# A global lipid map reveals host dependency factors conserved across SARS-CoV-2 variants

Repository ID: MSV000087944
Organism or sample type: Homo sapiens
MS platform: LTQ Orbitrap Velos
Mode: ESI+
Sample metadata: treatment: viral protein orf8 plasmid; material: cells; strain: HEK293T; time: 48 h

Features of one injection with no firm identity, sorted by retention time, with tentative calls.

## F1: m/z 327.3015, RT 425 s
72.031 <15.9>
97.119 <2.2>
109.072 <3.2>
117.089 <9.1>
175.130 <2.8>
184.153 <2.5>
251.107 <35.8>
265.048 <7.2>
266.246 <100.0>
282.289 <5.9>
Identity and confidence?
Best ion formula, uncertain: C19H39N2O2+. This scan alone may not settle the call.

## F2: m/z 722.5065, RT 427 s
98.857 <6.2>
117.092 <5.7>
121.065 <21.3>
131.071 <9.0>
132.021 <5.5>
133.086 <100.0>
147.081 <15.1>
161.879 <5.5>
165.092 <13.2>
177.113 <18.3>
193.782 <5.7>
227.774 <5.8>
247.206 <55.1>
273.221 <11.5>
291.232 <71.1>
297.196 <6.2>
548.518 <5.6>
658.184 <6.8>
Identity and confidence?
[M+NH4]+ of C37H68O12; a weak lead is CCCCCCCCCc1ccc(OCCOCCOCCOCCOCCOCCOCCOCCOCCOCCOCCO)cc1 or something close to it. Confidence 0.52.
Peaks:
- 121.065 C8H9O+
- 131.071 C6H11O3+
- 133.086 C6H13O3+
- 147.081 C10H11O+
- 165.092 C10H13O2+
- 177.113 C8H17O4+
- 247.206 C17H27O+
- 273.221 C19H29O+
- 291.232 C19H31O2+
Ranked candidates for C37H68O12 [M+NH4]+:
- CCCCCCCCCc1ccc(OCCOCCOCCOCCOCCOCCOCCOCCOCCOCCOCCO)cc1 (0.39)
- CCCCCCC(C)(C)c1ccc(OCCOCCOCCOCCOCCOCCOCCOCCOCCOCCOCCO)cc1 (0.05)
- CCC(C)CCC(CC)c1ccc(OCCOCCOCCOCCOCCOCCOCCOCCOCCOCCOCCO)cc1 (0.05)
- CCCCCC(C)(CC)c1ccc(OCCOCCOCCOCCOCCOCCOCCOCCOCCOCCOCCO)cc1 (0.04)
- none of these (0.47)

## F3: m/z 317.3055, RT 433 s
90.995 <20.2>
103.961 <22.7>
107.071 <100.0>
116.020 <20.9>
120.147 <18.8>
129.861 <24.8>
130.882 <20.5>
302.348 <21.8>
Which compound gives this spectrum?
Best ion formula, uncertain: C19H41O3+.

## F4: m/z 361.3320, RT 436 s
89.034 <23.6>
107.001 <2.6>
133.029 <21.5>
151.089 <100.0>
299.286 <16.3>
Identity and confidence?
Ion formula C21H45O4+; adduct and structure open. This scan alone may not settle the call. Much of the strong signal is not assigned to this ion.

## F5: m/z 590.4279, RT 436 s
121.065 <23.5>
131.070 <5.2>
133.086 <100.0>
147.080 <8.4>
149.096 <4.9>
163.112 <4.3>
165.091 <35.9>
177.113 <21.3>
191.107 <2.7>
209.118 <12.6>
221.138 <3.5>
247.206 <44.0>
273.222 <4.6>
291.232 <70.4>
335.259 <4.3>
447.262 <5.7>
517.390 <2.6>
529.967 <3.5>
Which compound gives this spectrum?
[M+NH4]+ of C31H56O9; a weak lead is CCCCCCCCCc1ccc(OCCOCCOCCOCCOCCOCCOCCOCCO)cc1 or something close to it. Confidence 0.52.
Peaks:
- 121.065 C8H9O+
- 131.070 C6H11O3+
- 147.080 C10H11O+
- 149.096 C10H13O+
- 163.112 C11H15O+
- 165.091 C10H13O2+
- 209.118 C12H17O3+
- 247.206 C17H27O+
- 273.222 C19H29O+
- 291.232 C19H31O2+
Ranked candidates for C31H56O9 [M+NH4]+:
- CCCCCCCCCc1ccc(OCCOCCOCCOCCOCCOCCOCCOCCO)cc1 (0.29)
- CCC(C)CCC(CC)c1ccc(OCCOCCOCCOCCOCCOCCOCCOCCO)cc1 (0.04)
- CCCCCCC(C)(C)c1ccc(OCCOCCOCCOCCOCCOCCOCCOCCO)cc1 (0.04)
- CCCCC(CCCC)c1ccc(OCCOCCOCCOCCOCCOCCOCCOCCO)cc1 (0.03)
- none of these (0.60)

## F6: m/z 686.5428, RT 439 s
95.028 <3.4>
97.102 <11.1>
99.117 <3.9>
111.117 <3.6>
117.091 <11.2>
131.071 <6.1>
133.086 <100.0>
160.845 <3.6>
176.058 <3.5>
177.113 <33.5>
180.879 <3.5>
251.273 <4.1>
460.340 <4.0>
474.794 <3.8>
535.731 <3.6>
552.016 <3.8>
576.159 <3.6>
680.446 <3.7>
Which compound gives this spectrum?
[M+NH4]+ of C35H72O11; a weak lead is CCCCCCCCCCCCCCCOCCOCCOCCOCCOCCOCCOCCOCCOCCOCCO or something close to it. Confidence 0.52.
Peaks:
- 97.102 C7H13+
- 117.091 C6H13O2+
- 131.071 C6H11O3+
- 133.086 C6H13O3+
- 177.113 C8H17O4+
Ranked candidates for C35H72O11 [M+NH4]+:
- CCCCCCCCCCCCCCCOCCOCCOCCOCCOCCOCCOCCOCCOCCOCCO (0.31)
- none of these (0.69)

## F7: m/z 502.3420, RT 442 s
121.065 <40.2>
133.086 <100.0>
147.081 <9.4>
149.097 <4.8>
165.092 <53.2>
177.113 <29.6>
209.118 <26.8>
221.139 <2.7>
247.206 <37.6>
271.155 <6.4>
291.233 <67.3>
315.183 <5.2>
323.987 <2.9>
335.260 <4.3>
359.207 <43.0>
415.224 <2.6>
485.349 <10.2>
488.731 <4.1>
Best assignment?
Low-mass fragments fit 133.086 C6H13O3+, 121.065 C8H9O+. Commonly read as 133.086 (polyethylene glycol unit), though other structures fit.

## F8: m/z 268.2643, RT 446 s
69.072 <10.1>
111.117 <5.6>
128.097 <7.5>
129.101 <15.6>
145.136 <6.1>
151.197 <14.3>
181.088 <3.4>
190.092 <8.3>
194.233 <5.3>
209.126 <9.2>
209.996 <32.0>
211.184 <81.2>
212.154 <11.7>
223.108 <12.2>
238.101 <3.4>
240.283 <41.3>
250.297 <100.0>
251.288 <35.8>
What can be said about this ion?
Best ion formula, uncertain: C17H34NO+. This scan alone may not settle the call. Much of the strong signal is not assigned to this ion.

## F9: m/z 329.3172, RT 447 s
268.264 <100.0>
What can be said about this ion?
Ion formula C19H41N2O2+; adduct and structure open. This scan alone may not settle the call. Confidence 0.96.
Peaks:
- 268.264 C17H34NO+ loss of C2H7NO
Ranked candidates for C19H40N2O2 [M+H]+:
- N,N-dimethyl-3-(tetradecanoylamino)propan-1-amine oxide, CCCCCCCCCCCCCC(=O)NCCC[N+](C)(C)[O-] (0.25)
- none of these (0.75)

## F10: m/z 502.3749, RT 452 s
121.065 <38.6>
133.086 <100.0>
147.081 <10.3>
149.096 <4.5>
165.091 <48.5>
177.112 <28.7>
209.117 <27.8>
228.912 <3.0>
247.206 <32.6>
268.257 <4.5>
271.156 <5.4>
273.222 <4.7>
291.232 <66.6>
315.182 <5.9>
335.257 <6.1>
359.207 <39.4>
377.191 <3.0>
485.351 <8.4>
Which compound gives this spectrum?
[M+NH4]+ of C27H48O7; a weak lead is CCCCCCCCCc1ccc(OCCOCCOCCOCCOCCOCCO)cc1 or something close to it. Confidence 0.52.
Peaks:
- 121.065 C8H9O+
- 147.081 C10H11O+
- 149.096 C10H13O+
- 165.091 C10H13O2+
- 209.117 C12H17O3+
- 247.206 C17H27O+
- 273.222 C19H29O+
- 315.182 C16H27O6+
- 359.207 C18H31O7+
Ranked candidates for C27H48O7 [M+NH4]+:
- CCCCCCCCCc1ccc(OCCOCCOCCOCCOCCOCCO)cc1 (0.37)
- CCCCCCC(C)(C)c1ccc(OCCOCCOCCOCCOCCOCCO)cc1 (0.29)
- CCC(C)CCC(CC)c1ccc(OCCOCCOCCOCCOCCOCCO)cc1 (0.04)
- none of these (0.30)

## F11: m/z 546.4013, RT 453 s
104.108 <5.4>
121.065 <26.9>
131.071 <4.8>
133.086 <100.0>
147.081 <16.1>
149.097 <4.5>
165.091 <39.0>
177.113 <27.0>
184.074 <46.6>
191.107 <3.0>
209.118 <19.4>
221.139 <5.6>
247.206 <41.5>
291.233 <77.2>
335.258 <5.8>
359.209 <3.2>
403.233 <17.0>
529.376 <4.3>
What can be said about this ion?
Low-mass fragments fit 133.086 C6H13O3+, 121.065 C8H9O+, 104.108 C5H14NO+. Commonly read as 133.086 (polyethylene glycol unit), though other structures fit.

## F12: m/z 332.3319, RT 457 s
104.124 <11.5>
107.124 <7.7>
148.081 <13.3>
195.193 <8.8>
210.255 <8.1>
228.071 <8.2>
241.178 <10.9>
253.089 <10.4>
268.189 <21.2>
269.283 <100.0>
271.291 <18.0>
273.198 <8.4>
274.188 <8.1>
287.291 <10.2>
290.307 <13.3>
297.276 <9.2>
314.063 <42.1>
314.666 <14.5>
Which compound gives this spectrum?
Ion formula C23H42N+; adduct and structure open. This scan alone may not settle the call. Much of the strong signal is not assigned to this ion.

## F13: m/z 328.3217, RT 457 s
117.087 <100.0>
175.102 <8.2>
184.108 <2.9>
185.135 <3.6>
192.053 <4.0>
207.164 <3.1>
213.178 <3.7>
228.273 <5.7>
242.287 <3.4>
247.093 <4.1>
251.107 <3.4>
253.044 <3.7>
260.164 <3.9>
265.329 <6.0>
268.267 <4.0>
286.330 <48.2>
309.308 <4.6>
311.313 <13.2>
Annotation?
Best ion formula, uncertain: C20H42NO2+. Much of the strong signal is not assigned to this ion.

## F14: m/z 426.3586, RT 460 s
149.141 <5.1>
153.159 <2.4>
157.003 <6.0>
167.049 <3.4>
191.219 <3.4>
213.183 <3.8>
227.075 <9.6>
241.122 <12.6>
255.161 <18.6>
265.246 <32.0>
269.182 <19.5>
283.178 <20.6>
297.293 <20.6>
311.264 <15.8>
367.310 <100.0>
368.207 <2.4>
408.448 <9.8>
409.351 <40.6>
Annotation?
Best ion formula, uncertain: C25H48NO4+. Much of the strong signal is not assigned to this ion.

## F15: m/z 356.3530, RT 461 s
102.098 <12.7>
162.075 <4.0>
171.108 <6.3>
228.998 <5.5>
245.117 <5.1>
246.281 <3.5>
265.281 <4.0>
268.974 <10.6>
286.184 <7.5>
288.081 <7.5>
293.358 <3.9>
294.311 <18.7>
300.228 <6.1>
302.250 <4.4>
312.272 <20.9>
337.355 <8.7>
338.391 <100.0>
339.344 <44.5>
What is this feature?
Best ion formula, uncertain: C22H46NO2+. Much of the strong signal is not assigned to this ion.

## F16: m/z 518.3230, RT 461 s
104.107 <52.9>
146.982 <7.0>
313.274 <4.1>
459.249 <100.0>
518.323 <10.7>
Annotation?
Probably LPC 16:0, C24H50NO7P, as [M+Na]+. Confidence 0.73.
Peaks:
- 104.107 C5H14NO+
- 146.982 C2H5NaO4P+
- 313.274 C19H37O3+
- 459.249 C21H41NaO7P+ loss of C3H9N
- 518.323 precursor

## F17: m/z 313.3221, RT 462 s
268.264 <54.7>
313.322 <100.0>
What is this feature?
C19H41N2O+; most likely C19H40N2O as [M+H]+. No structure assigned. This scan alone may not settle the call. Confidence 0.82.
Peaks:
- 268.264 C17H34NO+ loss of C2H7N
- 313.322 precursor
Ranked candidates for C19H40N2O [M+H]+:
- N-[3-(dimethylamino)propyl]tetradecanamide, CCCCCCCCCCCCCC(=O)NCCCN(C)C (0.35)
- N-[2-(dimethylamino)ethyl]pentadecanamide, CCCCCCCCCCCCCCC(=O)NCCN(C)C (0.14)
- N-[2-(dimethylamino)ethyl]-N-methyltetradecanamide, CCCCCCCCCCCCCC(=O)N(C)CCN(C)C (0.06)
- N-[3-(dimethylamino)propyl]-2-hexyloctanamide, CCCCCCC(CCCCCC)C(=O)NCCCN(C)C (0.05)
- none of these (0.40)

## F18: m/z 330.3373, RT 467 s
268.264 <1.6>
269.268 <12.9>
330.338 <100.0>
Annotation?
Ion formula C20H44NO2+; adduct and structure open. This scan alone may not settle the call.

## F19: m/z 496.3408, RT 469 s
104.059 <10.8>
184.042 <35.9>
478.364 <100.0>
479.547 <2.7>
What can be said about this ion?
Best ion formula, uncertain: C24H51NO7P+. This scan alone may not settle the call. Much of the strong signal is not assigned to this ion.

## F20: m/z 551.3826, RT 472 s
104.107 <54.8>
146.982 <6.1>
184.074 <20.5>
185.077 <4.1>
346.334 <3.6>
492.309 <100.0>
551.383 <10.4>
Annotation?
Best ion formula, uncertain: C32H52N2NaO4+. Another ion of the same compound would help confirm this. Confidence 0.75.
Peaks:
- 104.107 C5H14NO+
- 184.074 C10H11NNaO+
- 492.309 C29H43NNaO4+ loss of C3H9N
- 551.383 precursor

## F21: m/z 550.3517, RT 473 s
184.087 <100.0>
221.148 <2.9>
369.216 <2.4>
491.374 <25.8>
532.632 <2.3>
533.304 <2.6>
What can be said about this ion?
Ion formula C27H53NO8P+; adduct and structure open. Likely class: Glycerophospholipids. This scan alone may not settle the call. Confidence 0.97.

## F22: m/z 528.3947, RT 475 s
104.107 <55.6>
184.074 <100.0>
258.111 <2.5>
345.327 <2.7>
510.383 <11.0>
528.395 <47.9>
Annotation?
Precursor loses H2O to 510.383. Low-mass fragments fit 104.107 C5H14NO+. Commonly read as 104.107 (choline), though other structures fit.

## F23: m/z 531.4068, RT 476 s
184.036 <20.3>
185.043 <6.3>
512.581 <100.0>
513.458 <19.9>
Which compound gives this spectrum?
Best ion formula, uncertain: C33H55O5+. This scan alone may not settle the call. Much of the strong signal is not assigned to this ion.

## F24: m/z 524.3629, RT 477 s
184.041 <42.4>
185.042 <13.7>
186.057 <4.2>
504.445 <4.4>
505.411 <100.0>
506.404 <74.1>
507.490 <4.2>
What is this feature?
Ion formula C26H53NO7P+; adduct and structure open. What was isolated is the M+2 isotope of that ion.

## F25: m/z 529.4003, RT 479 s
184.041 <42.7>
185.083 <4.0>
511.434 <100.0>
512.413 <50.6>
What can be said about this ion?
Best ion formula, uncertain: C32H53N2O4+. This scan alone may not settle the call. Much of the strong signal is not assigned to this ion.
